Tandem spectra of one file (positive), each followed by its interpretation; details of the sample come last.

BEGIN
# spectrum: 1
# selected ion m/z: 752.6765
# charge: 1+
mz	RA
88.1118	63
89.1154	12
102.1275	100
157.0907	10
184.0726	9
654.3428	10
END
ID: Ion formula probably C46H90NO6+. RT 18.2 min. Energy setting: 30.

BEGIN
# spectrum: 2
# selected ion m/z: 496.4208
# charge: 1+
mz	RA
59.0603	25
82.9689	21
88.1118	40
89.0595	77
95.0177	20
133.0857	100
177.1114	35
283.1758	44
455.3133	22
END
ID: Ion formula probably C26H58NO7+. RT 18.2 min. Energy setting: 30.

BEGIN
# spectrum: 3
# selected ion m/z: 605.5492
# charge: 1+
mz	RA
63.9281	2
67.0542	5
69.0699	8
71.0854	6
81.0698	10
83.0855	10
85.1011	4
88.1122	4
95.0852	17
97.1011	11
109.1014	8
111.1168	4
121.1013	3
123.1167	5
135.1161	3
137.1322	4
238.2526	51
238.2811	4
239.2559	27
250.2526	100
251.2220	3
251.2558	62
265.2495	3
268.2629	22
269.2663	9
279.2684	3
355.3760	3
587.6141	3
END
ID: By mass alone: 97.1011 C7H13+, 95.0852 C7H11+, 83.0855 C6H11+, 81.0698 C6H9+, 71.0854 C5H11+, 69.0699 C5H9+. No confident formula. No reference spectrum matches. RT 18.2 min. Energy setting: 30.

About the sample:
Source: Caenorhabditis elegans
MS platform: Thermo Orbitrap ID-X Tribrid
This injection: medium: NGM plates with OP50, 51 mM NaCl; method: positive mode lipidomics, C18; material: whole worms (day 1 adults); genotype: wild type; time: day 1 adult; sample source: C.Elegans tissue
Title: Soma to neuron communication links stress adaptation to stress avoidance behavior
